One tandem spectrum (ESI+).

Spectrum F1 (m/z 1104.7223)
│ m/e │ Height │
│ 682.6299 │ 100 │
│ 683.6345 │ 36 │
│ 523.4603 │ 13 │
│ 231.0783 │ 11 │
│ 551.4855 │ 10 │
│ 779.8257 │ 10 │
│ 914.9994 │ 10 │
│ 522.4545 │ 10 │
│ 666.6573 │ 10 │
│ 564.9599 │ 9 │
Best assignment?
Best ion formula, uncertain: C54H107NO19P+. A better scan would help confirm this. It comes off at 7.4 min.

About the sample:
Acquired on: maXis
Run type: blank
Method: C18 reversed phase, ESI, maXis Q-TOF
Title: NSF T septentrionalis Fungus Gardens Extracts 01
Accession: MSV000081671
